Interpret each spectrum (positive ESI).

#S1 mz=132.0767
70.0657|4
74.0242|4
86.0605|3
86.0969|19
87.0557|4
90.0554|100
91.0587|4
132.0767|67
Peaks explained: 90.0554 C3H8NO2+, 87.0557 C3H7N2O+. Likely Creatine, CN(CC(=O)O)C(=N)N (C4H9N3O2, [M+H]+). Class: Carboxylic acids and derivatives. (p = 0.89). Eluted at 16 s.
Ranked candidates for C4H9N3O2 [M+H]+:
Creatine, CN(CC(=O)O)C(=N)N 89%
other 11%

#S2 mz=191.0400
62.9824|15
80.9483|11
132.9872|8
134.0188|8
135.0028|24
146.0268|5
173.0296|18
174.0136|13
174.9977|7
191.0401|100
Precursor loses NH3 to 174.0136, H2O to 173.0296. Eluted at 17 s.

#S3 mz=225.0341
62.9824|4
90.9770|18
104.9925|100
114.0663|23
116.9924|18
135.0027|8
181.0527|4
Formula candidates: C7H14O4PS+ (53% of fragment height). Eluted at 17 s.

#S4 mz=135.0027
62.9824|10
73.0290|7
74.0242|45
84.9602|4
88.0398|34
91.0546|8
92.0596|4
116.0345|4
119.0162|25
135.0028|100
No confident match or formula. Eluted at 17 s.

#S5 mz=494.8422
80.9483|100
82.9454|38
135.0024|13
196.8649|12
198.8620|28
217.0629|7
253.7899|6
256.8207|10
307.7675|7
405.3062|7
Likely inorganic or metal-containing ion. (p = 0.80). Eluted at 18 s.

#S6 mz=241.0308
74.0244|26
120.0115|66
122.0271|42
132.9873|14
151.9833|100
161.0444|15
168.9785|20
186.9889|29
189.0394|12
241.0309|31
Likely Cystine, NC(CSSCC(N)C(=O)O)C(=O)O (C6H12N2O4S2, [M+H]+). (p = 0.88). Eluted at 18 s.
Ranked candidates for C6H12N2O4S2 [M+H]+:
Cystine, NC(CSSCC(N)C(=O)O)C(=O)O 88%
other 12%

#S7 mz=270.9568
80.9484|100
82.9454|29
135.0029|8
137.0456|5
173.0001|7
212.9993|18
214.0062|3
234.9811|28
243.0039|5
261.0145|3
Likely inorganic or metal-containing ion. This scan alone may not settle the call. (p = 0.76). Eluted at 19 s.

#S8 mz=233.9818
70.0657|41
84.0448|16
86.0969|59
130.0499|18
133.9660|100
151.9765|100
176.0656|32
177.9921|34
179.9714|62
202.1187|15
Unassigned. Eluted at 20 s.

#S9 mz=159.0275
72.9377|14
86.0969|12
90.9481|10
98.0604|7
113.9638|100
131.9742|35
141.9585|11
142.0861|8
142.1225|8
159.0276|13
Likely inorganic or metal-containing ion. This scan alone may not settle the call. (p = 0.78). Eluted at 20 s.

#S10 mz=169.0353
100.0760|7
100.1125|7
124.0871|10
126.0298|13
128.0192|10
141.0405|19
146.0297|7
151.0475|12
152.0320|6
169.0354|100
Precursor loses CO to 141.0405, HNCO to 126.0298. The ion is C5H5N4O3+. This scan alone may not settle the call. Eluted at 21 s.

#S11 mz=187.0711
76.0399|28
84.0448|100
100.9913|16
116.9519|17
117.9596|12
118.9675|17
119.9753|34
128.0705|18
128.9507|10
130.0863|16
Ion formula probably C7H11N2O4+. (p = 0.69). Eluted at 21 s.

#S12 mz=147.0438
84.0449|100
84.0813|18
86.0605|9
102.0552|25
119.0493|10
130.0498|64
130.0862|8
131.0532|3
Fragments with one fitting formula: 86.0605 C4H8NO+, 84.0813 C5H10N+, 84.0449 C4H6NO+. Commonly read as 84.0813 (lysine or pipecolate immonium), 84.0449 (glutamate or glutamine fragment), though other structures fit. Eluted at 22 s.

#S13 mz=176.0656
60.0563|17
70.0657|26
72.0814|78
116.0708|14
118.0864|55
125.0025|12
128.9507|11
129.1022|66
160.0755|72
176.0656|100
Not annotated. Eluted at 22 s.

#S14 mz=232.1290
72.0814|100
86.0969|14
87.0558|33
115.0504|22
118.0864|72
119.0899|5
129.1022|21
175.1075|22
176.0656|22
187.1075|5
Precursor loses C4H8 to 176.0656. [M+H]+ of C9H17N3O4; a weak lead is Gly-Gly-Val, CC(C)C(NC(=O)CNC(=O)CN)C(=O)O or something close to it. (p = 0.66). Eluted at 23 s.
Ranked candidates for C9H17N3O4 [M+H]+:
Gly-Gly-Val, CC(C)C(NC(=O)CNC(=O)CN)C(=O)O 66%
2-[[2-[(2-aminoacetyl)amino]acetyl]amino]pentanoic acid, CCCC(NC(=O)CNC(=O)CN)C(=O)O 5%
other 29%

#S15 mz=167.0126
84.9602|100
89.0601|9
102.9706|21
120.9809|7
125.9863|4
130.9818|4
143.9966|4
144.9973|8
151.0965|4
Likely inorganic or metal-containing ion. (p = 0.80). Eluted at 24 s.

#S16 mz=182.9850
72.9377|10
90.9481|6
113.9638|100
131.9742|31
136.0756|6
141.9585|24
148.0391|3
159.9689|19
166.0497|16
Likely inorganic or metal-containing ion. (p = 0.80). Eluted at 24 s.

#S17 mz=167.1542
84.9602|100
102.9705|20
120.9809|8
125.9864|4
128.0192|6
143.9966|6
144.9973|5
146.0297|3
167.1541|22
Ion formula probably C10H19N2+. The call may need more than this one scan. Some main peaks are unassigned, so the spectrum may be mixed. Eluted at 26 s.

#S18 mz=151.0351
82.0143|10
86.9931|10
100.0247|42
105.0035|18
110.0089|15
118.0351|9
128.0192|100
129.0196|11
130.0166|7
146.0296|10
Probably not a sample metabolite as such: magnesium adduct ion, MgC5H7N2O2+. (p = 0.79). Eluted at 27 s.

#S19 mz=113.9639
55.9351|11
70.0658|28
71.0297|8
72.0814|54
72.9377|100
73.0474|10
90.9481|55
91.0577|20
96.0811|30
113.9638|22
Probably not a sample metabolite as such: iron adduct ion, FeC2H4NO+. This scan alone may not settle the call. (p = 0.95). Eluted at 27 s.

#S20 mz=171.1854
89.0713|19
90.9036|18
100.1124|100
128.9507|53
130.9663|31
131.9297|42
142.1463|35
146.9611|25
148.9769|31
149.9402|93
Ion C10H23N2+, likely [M+H]+ of C10H22N2; structure open. Some main peaks are unassigned, so the spectrum may be mixed. Eluted at 27 s.

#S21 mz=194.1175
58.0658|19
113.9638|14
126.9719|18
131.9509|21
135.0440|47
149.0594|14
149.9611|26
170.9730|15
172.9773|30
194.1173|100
Precursor loses C2H7N to 149.0594, C3H9N to 135.0440. The ion is C11H16NO2+. This scan alone may not settle the call. Eluted at 27 s.

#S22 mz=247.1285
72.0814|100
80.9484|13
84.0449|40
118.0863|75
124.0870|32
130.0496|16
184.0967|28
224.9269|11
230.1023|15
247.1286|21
Precursor loses NH3 to 230.1023, C5H7NO3 to 118.0863. [M+H]+ of C10H18N2O5; best candidate, uncertain: gamma-glutamylvaline, CC(C)C(NC(=O)CCC(N)C(=O)O)C(=O)O. Class: Carboxylic acids and derivatives. (p = 0.69). Eluted at 28 s.
Ranked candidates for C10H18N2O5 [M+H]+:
gamma-glutamylvaline, CC(C)C(NC(=O)CCC(N)C(=O)O)C(=O)O 69%
2-amino-5-[[(1S)-1-carboxybutyl]amino]-5-oxopentanoic acid, CCCC(NC(=O)CCC(N)C(=O)O)C(=O)O 4%
other 27%

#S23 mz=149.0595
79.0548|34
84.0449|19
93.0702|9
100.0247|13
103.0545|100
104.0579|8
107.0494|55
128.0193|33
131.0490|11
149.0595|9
Precursor loses H2O to 131.0490, C2H2O to 107.0494, CH2O2 to 103.0545. Fragment formulas: 131.0490 C9H7O+, 107.0494 C7H7O+, 103.0545 C8H7+, 93.0702 C7H9+, 79.0548 C6H7+. Ion C9H9O2+, likely [M+H]+ of C9H8O2; structure open. (p = 0.81). Eluted at 29 s.
Ranked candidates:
O=C(O)CC(O)c1ccccc1 as [M+H-H2O]+ 16%
3-Isochromanone, O=C1Cc2ccccc2CO1 as [M+H]+ 3%
other 81%

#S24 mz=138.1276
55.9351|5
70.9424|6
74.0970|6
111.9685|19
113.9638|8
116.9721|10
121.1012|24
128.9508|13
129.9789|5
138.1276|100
Precursor loses NH3 to 121.1012. Main product ions: 121.1012 C9H13+, 74.0970 C4H12N+. The ion is C9H16N+. Eluted at 30 s.

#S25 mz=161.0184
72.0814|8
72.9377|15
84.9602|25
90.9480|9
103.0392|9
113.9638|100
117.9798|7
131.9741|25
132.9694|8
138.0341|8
Likely inorganic or metal-containing ion. (p = 0.80). Eluted at 30 s.

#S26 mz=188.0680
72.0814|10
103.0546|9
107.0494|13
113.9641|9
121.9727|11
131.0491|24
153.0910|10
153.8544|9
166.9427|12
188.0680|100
Ion formula probably C9H11NNaO2+. This scan alone may not settle the call. Eluted at 30 s.

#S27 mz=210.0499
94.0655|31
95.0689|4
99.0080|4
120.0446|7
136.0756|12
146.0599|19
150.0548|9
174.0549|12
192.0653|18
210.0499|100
Fragments with one fitting formula: 99.0080 C4H3O3+. Eluted at 30 s.

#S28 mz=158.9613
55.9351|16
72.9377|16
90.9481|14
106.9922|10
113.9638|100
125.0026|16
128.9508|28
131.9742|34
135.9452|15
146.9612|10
Likely inorganic or metal-containing ion. (p = 0.80). Eluted at 31 s.

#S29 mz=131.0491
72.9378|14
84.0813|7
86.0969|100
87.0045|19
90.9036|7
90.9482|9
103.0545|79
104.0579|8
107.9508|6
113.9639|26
Precursor loses CO to 103.0545. Fragments with one fitting formula: 103.0545 C8H7+, 84.0813 C5H10N+. Eluted at 31 s.

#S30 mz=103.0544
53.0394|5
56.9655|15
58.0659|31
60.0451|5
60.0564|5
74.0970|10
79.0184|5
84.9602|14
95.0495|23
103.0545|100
Ion formula probably C8H7+. Possibly formed in the source. Eluted at 31 s.

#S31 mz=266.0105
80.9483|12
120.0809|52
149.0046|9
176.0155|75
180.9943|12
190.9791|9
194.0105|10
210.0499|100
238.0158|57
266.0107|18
Probably not a sample metabolite as such: iron adduct ion, FeC10H12NO4+. This scan alone may not settle the call. (p = 0.72). Eluted at 31 s.

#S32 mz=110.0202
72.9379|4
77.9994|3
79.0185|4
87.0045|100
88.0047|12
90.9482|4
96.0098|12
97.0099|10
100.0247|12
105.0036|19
Probably not a sample metabolite as such: magnesium adduct ion, MgC2H4N3O+. (p = 0.91). Eluted at 32 s.

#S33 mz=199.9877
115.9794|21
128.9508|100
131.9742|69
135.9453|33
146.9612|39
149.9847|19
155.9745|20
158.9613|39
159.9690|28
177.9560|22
Likely inorganic or metal-containing ion. (p = 0.80). Eluted at 32 s.

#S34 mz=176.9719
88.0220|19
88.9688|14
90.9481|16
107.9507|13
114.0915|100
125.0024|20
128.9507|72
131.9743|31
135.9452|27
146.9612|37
Likely inorganic or metal-containing ion. (p = 0.80). Eluted at 33 s.

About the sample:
Sample origin: Homo sapiens
MS platform: Q Exactive
Material: blood plasma
Data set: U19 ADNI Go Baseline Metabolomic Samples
Tags: plasma
Repository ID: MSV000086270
